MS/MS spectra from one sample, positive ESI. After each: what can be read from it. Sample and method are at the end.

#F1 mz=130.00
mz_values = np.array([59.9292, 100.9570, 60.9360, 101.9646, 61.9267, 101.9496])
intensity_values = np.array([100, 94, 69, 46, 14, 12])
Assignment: Likely inorganic or metal-containing ion. (p = 0.80). RT = 17.6 min

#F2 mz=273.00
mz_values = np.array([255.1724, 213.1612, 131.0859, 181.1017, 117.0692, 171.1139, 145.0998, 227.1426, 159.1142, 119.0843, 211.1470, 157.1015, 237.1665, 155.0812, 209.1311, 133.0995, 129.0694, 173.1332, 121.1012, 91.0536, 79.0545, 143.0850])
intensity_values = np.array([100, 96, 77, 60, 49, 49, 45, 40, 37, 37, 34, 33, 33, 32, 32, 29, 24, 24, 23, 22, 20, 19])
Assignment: Likely inorganic or metal-containing ion. A better scan would help confirm this. (p = 0.78). RT = 17.2 min

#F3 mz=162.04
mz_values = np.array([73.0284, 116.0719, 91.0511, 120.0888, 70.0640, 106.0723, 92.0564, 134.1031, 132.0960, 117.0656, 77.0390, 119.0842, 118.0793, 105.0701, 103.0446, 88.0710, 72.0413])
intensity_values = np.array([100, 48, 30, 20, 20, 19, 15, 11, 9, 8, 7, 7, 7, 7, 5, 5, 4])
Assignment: By mass alone: 73.0284 C3H5O2+. RT = 17.2 min

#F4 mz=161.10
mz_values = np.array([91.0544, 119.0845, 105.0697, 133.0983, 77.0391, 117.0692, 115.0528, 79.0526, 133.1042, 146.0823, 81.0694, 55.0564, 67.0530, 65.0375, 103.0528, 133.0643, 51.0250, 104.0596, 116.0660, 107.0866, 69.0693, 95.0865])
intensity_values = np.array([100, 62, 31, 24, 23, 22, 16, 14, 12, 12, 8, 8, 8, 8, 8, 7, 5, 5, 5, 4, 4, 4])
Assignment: No confident match or formula. RT = 17.2 min

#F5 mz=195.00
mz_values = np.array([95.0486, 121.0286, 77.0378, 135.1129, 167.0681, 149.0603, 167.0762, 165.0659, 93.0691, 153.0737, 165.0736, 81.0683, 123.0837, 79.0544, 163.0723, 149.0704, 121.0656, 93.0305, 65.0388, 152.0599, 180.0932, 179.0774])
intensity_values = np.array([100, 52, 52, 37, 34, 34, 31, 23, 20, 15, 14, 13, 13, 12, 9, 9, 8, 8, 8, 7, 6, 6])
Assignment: No confident match or formula. RT = 17.2 min

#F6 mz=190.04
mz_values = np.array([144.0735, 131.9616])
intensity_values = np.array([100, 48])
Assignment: Likely inorganic or metal-containing ion. A better scan would help confirm this. (p = 0.78). RT = 17.4 min

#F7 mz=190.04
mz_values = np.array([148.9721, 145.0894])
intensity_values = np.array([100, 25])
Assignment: Likely inorganic or metal-containing ion. A better scan would help confirm this. (p = 0.78). RT = 17.3 min

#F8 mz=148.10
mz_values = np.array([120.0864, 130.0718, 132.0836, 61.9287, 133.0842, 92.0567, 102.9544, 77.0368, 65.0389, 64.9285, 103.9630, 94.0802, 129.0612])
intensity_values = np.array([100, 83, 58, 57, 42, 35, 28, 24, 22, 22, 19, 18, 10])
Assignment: Likely inorganic or metal-containing ion. A better scan would help confirm this. (p = 0.78). RT = 17.2 min

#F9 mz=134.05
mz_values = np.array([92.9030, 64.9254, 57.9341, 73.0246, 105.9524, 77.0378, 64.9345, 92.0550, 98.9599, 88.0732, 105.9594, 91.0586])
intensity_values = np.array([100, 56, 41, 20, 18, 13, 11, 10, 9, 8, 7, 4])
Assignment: Likely inorganic or metal-containing ion. (p = 0.80). RT = 17.2 min

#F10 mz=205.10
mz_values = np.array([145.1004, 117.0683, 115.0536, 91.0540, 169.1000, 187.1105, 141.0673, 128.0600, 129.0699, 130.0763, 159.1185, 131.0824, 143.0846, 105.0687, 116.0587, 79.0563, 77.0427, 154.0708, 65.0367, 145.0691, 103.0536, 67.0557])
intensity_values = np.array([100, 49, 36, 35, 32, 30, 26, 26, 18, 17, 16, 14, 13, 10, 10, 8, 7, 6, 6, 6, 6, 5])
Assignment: By mass alone: 129.0699 C10H9+, 91.0540 C7H7+. RT = 17.2 min

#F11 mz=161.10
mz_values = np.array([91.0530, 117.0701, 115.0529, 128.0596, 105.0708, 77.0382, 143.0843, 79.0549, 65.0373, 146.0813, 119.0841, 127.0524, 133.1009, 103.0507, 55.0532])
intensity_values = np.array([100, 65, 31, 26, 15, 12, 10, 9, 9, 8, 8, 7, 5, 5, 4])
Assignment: Unknown. RT = 17.7 min

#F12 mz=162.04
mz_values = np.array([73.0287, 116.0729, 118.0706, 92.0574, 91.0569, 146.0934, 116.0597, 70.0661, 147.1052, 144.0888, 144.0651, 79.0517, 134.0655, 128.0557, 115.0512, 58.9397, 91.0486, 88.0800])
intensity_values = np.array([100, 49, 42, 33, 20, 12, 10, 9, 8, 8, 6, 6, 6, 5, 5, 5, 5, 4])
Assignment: By mass alone: 73.0287 C3H5O2+. RT = 17.7 min

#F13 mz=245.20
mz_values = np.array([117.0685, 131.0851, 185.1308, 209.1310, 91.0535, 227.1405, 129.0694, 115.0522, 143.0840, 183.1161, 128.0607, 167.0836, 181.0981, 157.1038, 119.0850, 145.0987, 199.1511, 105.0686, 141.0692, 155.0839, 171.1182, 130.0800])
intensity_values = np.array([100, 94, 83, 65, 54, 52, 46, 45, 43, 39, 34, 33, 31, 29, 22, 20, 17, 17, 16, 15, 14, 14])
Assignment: Likely inorganic or metal-containing ion. A better scan would help confirm this. (p = 0.78). RT = 17.2 min

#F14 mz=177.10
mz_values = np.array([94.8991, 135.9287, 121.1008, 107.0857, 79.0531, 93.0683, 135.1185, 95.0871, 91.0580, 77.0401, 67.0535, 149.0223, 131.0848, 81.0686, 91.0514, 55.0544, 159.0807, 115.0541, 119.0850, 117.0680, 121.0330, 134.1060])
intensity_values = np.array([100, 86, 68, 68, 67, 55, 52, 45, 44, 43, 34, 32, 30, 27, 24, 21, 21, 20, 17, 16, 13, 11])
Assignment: By mass alone: 121.1008 C9H13+, 107.0857 C8H11+, 55.0544 C4H7+. RT = 17.2 min

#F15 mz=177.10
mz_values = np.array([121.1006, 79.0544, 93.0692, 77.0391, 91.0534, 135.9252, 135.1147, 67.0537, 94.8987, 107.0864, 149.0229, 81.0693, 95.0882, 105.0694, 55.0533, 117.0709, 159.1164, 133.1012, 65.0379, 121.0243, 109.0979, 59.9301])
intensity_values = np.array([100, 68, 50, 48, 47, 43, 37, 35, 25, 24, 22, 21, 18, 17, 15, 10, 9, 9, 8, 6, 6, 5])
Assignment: By mass alone: 79.0544 C6H7+. RT = 17.7 min

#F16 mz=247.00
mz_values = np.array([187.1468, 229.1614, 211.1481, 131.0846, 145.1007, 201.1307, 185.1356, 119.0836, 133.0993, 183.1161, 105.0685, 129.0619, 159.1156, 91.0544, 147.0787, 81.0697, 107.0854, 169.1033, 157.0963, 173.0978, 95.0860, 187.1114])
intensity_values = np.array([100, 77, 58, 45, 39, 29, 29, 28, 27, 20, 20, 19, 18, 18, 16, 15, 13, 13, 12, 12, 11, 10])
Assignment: Likely inorganic or metal-containing ion. A better scan would help confirm this. (p = 0.78). RT = 17.2 min

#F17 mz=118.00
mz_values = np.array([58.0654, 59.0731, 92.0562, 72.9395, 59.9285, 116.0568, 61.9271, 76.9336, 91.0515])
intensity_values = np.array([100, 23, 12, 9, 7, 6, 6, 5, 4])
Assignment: Likely inorganic or metal-containing ion. A better scan would help confirm this. (p = 0.78). RT = 17.2 min

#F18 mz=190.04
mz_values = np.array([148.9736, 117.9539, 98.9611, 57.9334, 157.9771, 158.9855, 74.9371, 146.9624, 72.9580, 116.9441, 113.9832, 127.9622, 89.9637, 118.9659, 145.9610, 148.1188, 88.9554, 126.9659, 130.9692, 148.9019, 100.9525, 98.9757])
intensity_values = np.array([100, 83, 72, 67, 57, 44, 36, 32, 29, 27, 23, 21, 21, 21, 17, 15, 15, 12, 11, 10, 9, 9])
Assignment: Likely inorganic or metal-containing ion. A better scan would help confirm this. (p = 0.78). RT = 17.6 min

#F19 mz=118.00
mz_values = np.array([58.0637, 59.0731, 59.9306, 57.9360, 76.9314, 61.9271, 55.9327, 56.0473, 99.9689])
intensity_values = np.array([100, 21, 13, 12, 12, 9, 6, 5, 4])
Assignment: Likely inorganic or metal-containing ion. A better scan would help confirm this. (p = 0.78). RT = 17.5 min

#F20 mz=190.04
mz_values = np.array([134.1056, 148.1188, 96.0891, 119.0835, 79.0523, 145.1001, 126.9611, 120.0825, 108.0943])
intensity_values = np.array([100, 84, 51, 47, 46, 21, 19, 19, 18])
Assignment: Likely inorganic or metal-containing ion. A better scan would help confirm this. (p = 0.78). RT = 17.2 min

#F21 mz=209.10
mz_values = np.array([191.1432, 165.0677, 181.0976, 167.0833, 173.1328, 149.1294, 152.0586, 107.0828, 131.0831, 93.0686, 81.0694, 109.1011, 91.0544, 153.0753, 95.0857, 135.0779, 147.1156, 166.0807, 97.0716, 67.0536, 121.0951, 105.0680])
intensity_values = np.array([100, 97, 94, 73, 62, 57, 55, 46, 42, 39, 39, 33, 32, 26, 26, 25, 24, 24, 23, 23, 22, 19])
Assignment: Likely inorganic or metal-containing ion. A better scan would help confirm this. (p = 0.78). RT = 17.2 min

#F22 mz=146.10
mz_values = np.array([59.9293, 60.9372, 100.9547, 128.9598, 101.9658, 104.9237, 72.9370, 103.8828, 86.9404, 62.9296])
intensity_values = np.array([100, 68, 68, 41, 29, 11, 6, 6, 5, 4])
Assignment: Likely inorganic or metal-containing ion. (p = 0.80). RT = 17.5 min

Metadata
Organism or sample type: Mus musculus
Mass spectrometer: ABI Sciex 5600 TripleTOF
Material: serum
Treatment: none (chow diet)
Genotype: Ahr heterozygous (Ahr+/-)
Sample: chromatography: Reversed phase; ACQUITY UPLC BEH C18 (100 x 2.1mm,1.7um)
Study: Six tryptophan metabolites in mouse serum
